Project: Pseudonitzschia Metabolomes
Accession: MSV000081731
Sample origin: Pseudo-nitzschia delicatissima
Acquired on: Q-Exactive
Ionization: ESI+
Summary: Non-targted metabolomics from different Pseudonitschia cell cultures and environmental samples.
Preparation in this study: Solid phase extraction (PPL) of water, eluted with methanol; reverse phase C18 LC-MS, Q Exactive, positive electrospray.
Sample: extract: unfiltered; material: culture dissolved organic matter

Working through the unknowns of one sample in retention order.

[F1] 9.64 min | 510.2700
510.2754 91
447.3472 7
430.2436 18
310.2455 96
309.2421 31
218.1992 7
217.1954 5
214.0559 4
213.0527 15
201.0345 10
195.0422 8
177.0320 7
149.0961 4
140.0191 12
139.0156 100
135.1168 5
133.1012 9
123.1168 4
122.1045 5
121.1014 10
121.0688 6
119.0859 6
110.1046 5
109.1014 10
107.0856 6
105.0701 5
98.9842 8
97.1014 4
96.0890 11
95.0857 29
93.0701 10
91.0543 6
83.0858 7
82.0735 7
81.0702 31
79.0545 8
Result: Fragments with one fitting formula: 133.1012 C10H13+, 121.1014 C9H13+, 119.0859 C9H11+, 109.1014 C8H13+, 107.0856 C8H11+, 105.0701 C8H9+, 95.0857 C7H11+, 93.0701 C7H9+, 91.0543 C7H7+, 83.0858 C6H11+, 81.0702 C6H9+, 79.0545 C6H7+.

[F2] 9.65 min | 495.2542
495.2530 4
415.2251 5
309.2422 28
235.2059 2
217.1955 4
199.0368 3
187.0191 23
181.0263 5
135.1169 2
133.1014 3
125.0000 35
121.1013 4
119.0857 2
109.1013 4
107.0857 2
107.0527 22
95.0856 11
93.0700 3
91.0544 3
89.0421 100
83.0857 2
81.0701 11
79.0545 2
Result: Fragments with one fitting formula: 95.0856 C7H11+, 81.0701 C6H9+. Candidate ion formulas, none certain: C28H40NaO4S+, score 0.08.

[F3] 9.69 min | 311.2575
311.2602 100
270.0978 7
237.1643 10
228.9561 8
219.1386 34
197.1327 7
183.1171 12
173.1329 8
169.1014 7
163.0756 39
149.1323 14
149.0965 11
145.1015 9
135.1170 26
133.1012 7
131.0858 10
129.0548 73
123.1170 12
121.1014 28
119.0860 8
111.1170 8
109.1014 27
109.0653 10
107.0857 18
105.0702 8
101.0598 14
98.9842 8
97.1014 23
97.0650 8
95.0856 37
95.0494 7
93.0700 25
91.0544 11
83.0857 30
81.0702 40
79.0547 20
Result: Tentative composition C19H35O3+.
Peaks: 311.2602 = precursor; 149.1323 = C11H17+; 149.0965 = C10H13O+; 145.1015 = C11H13+; 135.1170 = C10H15+; 133.1012 = C10H13+; 131.0858 = C10H11+; 129.0548 = C6H9O3+; 123.1170 = C9H15+; 121.1014 = C9H13+; 119.0860 = C9H11+; 111.1170 = C8H15+; 109.1014 = C8H13+; 109.0653 = C7H9O+; 107.0857 = C8H11+; 105.0702 = C8H9+; 101.0598 = C5H9O2+; 97.1014 = C7H13+; 97.0650 = C6H9O+; 95.0856 = C7H11+; 95.0494 = C6H7O+; 93.0700 = C7H9+; 91.0544 = C7H7+; 83.0857 = C6H11+; 81.0702 = C6H9+; 79.0547 = C6H7+

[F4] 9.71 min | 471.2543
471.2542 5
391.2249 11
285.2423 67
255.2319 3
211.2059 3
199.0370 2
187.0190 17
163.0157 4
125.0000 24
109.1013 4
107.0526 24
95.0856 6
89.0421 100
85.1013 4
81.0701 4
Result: Tentative composition C21H44O7PS+.
Peaks: 471.2542 = precursor; 391.2249 = C19H36O6P+; 285.2423 = C17H33O3+; 125.0000 = C2H6O4P+; 107.0526 = C4H11OS+; 95.0856 = C7H11+; 89.0421 = C4H9S+; 85.1013 = C6H13+

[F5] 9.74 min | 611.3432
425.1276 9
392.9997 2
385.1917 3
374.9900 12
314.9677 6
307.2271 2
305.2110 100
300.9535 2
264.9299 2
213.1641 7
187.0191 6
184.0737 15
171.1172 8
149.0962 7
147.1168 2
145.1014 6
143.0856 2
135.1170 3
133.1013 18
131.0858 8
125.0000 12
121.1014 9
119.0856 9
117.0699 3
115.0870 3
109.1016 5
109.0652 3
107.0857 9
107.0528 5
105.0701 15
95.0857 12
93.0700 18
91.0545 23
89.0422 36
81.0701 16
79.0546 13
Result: Fragments with one fitting formula: 171.1172 C13H15+, 149.0962 C10H13O+, 145.1014 C11H13+, 133.1013 C10H13+, 131.0858 C10H11+, 121.1014 C9H13+, 119.0856 C9H11+, 107.0857 C8H11+, 105.0701 C8H9+, 95.0857 C7H11+, 93.0700 C7H9+, 91.0545 C7H7+, 81.0701 C6H9+, 79.0546 C6H7+. Commonly read as 91.0545 (benzyl or tropylium), though other structures fit.

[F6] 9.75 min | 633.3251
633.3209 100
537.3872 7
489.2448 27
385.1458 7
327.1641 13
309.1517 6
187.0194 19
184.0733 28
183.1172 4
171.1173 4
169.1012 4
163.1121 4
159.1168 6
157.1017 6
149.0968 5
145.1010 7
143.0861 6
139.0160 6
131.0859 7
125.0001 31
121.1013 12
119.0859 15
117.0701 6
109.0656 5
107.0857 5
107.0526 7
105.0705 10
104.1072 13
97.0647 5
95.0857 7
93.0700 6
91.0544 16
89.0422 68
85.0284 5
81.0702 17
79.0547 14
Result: Fragments with one fitting formula: 171.1173 C13H15+, 169.1012 C13H13+, 163.1121 C11H15O+, 159.1168 C12H15+, 157.1017 C12H13+, 149.0968 C10H13O+, 145.1010 C11H13+, 143.0861 C11H11+, 131.0859 C10H11+, 121.1013 C9H13+, 119.0859 C9H11+, 117.0701 C9H9+, 109.0656 C7H9O+, 107.0857 C8H11+, 105.0705 C8H9+, 104.1072 C5H14NO+, 97.0647 C6H9O+, 95.0857 C7H11+, 93.0700 C7H9+, 91.0544 C7H7+, 85.0284 C4H5O2+, 81.0702 C6H9+, 79.0547 C6H7+. Commonly read as 104.1072 (choline), 91.0544 (benzyl or tropylium), though other structures fit.

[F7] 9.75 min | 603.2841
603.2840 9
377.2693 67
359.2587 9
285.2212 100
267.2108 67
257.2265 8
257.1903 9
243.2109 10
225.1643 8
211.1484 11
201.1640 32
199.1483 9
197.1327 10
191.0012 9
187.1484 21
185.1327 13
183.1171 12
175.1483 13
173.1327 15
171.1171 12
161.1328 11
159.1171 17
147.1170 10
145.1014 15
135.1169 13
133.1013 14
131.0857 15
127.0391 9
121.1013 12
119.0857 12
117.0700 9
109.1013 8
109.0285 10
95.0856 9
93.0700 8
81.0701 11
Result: Tentatively the lipid SQMG 20:5 (C29H46O11S, [M+H]+).
Peaks: 603.2840 = precursor; 377.2693 = C23H37O4+; 359.2587 = C23H35O3+; 285.2212 = C20H29O+; 267.2108 = C20H27+; 257.2265 = C19H29+; 257.1903 = C18H25O+; 243.2109 = C18H27+; 225.1643 = C17H21+; 211.1484 = C16H19+; 201.1640 = C15H21+; 199.1483 = C15H19+; 197.1327 = C15H17+; 191.0012 = C6H7O5S+; 187.1484 = C14H19+; 185.1327 = C14H17+; 183.1171 = C14H15+; 175.1483 = C13H19+; 173.1327 = C13H17+; 171.1171 = C13H15+; 161.1328 = C12H17+; 159.1171 = C12H15+; 147.1170 = C11H15+; 145.1014 = C11H13+; 135.1169 = C10H15+; 133.1013 = C10H13+; 131.0857 = C10H11+; 127.0391 = C6H7O3+; 121.1013 = C9H13+; 119.0857 = C9H11+; 117.0700 = C9H9+; 109.1013 = C8H13+; 109.0285 = C6H5O2+; 95.0856 = C7H11+; 93.0700 = C7H9+; 81.0701 = C6H9+

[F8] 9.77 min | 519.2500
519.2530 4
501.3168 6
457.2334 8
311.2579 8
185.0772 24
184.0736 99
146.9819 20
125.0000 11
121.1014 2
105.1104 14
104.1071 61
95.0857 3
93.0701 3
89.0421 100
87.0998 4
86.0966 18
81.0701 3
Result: Fragments with one fitting formula: 104.1071 C5H14NO+, 86.0966 C5H12N+. Commonly read as 104.1071 (choline), though other structures fit.

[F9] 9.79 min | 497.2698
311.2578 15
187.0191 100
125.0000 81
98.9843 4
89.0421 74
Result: Candidate ion formulas, none certain: C28H42NaO4S+, score 0.13.

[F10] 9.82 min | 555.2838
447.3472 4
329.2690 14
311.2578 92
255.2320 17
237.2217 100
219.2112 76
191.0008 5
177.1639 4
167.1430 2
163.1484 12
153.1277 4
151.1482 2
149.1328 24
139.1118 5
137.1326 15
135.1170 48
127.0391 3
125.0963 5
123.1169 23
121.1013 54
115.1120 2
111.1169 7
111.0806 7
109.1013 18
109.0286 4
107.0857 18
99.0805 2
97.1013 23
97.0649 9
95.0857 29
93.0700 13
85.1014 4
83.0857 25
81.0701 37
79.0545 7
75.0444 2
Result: C25H47O11S+; most likely C25H46O11S as [M+H]+. No structure assigned. Likely class: Glycerolipids.
Peaks: 329.2690 = C19H37O4+; 311.2578 = C19H35O3+; 255.2320 = C16H31O2+; 237.2217 = C16H29O+; 219.2112 = C16H27+; 191.0008 = C6H7O5S+; 177.1639 = C13H21+; 163.1484 = C12H19+; 149.1328 = C11H17+; 139.1118 = C9H15O+; 137.1326 = C10H17+; 135.1170 = C10H15+; 125.0963 = C8H13O+; 123.1169 = C9H15+; 121.1013 = C9H13+; 111.1169 = C8H15+; 111.0806 = C7H11O+; 109.1013 = C8H13+; 107.0857 = C8H11+; 97.1013 = C7H13+; 97.0649 = C6H9O+; 95.0857 = C7H11+; 93.0700 = C7H9+; 83.0857 = C6H11+; 81.0701 = C6H9+; 79.0545 = C6H7+

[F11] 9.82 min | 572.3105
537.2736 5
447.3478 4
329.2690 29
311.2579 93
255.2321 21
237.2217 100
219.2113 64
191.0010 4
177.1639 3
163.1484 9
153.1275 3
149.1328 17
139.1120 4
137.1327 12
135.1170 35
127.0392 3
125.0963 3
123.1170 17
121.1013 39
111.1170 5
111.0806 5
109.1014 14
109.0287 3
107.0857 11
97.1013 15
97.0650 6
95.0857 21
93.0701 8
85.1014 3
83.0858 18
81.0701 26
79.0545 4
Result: Likely the lipid SQMG 16:1 (C25H46O11S, [M+NH4]+).
Peaks: 537.2736 = C25H45O10S+; 329.2690 = C19H37O4+; 311.2579 = C19H35O3+; 255.2321 = C16H31O2+; 237.2217 = C16H29O+; 219.2113 = C16H27+; 191.0010 = C6H7O5S+; 163.1484 = C12H19+; 149.1328 = C11H17+; 137.1327 = C10H17+; 135.1170 = C10H15+; 123.1170 = C9H15+; 121.1013 = C9H13+; 111.1170 = C8H15+; 111.0806 = C7H11O+; 109.1014 = C8H13+; 107.0857 = C8H11+; 97.1013 = C7H13+; 97.0650 = C6H9O+; 95.0857 = C7H11+; 93.0701 = C7H9+; 83.0858 = C6H11+; 81.0701 = C6H9+; 79.0545 = C6H7+

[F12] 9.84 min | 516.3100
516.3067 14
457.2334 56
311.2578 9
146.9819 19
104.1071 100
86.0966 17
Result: Tentatively the lipid LPC 18:4 (C26H46NO7P, [M+H]+). A better scan would help confirm this.
Peaks: 516.3067 = precursor; 311.2578 = C19H35O3+; 104.1071 = C5H14NO+; 86.0966 = C5H12N+

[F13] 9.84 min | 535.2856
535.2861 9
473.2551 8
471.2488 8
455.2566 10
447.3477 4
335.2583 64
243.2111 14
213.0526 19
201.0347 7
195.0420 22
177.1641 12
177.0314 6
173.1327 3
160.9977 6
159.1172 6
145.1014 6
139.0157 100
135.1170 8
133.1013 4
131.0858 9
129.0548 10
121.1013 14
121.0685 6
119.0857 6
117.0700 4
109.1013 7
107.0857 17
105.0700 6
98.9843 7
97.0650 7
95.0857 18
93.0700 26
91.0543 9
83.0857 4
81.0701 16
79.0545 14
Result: Candidate ion formulas, none certain: C26H48O7PS+, score 0.71. The first would be C26H47O7PS as [M+H]+. If C26H48O7PS+: fragments: 455.2566 C24H40O6P+, 335.2583 C21H35O3+, 243.2111 C18H27+, 213.0526 C6H14O6P+, 195.0420 C6H12O5P+, 177.1641 C13H21+, 177.0314 C6H10O4P+, 159.1172 C12H15+, 145.1014 C11H13+, 139.0157 C3H8O4P+, 135.1170 C10H15+, 133.1013 C10H13+, 131.0858 C10H11+, 129.0548 C6H9O3+, 121.1013 C9H13+, 121.0685 C5H13OS+, 119.0857 C9H11+, 117.0700 C9H9+, 109.1013 C8H13+, 107.0857 C8H11+, 105.0700 C8H9+, 98.9843 H4O4P+, 97.0650 C6H9O+, 95.0857 C7H11+, 93.0700 C7H9+, 91.0543 C7H7+, 83.0857 C6H11+, 81.0701 C6H9+, 79.0545 C6H7+.

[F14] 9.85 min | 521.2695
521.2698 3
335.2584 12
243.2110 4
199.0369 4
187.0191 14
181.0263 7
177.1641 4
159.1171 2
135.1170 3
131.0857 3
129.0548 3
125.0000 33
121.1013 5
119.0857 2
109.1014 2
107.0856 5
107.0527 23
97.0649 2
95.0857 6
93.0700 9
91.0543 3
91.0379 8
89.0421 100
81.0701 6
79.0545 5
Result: Fragments with one fitting formula: 121.1013 C9H13+, 107.0856 C8H11+, 95.0857 C7H11+, 93.0700 C7H9+, 81.0701 C6H9+, 79.0545 C6H7+.

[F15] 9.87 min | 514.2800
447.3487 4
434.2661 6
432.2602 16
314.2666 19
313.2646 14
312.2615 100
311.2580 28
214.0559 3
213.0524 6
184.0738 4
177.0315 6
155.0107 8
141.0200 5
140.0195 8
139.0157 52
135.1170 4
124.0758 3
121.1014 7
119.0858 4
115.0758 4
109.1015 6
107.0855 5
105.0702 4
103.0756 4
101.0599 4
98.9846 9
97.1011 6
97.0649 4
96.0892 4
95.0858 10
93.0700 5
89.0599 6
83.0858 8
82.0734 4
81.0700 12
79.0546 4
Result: Fragments with one fitting formula: 121.1014 C9H13+, 109.1015 C8H13+, 107.0855 C8H11+, 97.1011 C7H13+, 95.0858 C7H11+, 93.0700 C7H9+, 89.0599 C4H9O2+, 83.0858 C6H11+, 81.0700 C6H9+.

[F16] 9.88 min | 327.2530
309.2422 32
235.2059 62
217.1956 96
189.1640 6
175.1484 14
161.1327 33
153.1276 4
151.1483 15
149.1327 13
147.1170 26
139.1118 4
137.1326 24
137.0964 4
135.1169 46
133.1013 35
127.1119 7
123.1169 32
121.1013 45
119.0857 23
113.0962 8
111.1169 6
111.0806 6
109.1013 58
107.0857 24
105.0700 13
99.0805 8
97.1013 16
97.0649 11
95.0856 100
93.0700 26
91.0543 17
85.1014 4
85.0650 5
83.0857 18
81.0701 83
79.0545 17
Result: Tentatively the lipid MG 16:2 (C19H34O4, [M+H]+).
Peaks: 309.2422 = C19H33O3+; 235.2059 = C16H27O+; 217.1956 = C16H25+; 175.1484 = C13H19+; 161.1327 = C12H17+; 151.1483 = C11H19+; 149.1327 = C11H17+; 147.1170 = C11H15+; 139.1118 = C9H15O+; 137.1326 = C10H17+; 137.0964 = C9H13O+; 135.1169 = C10H15+; 133.1013 = C10H13+; 127.1119 = C8H15O+; 123.1169 = C9H15+; 121.1013 = C9H13+; 119.0857 = C9H11+; 113.0962 = C7H13O+; 111.1169 = C8H15+; 111.0806 = C7H11O+; 109.1013 = C8H13+; 107.0857 = C8H11+; 105.0700 = C8H9+; 99.0805 = C6H11O+; 97.1013 = C7H13+; 97.0649 = C6H9O+; 95.0856 = C7H11+; 93.0700 = C7H9+; 91.0543 = C7H7+; 85.0650 = C5H9O+; 83.0857 = C6H11+; 81.0701 = C6H9+; 79.0545 = C6H7+
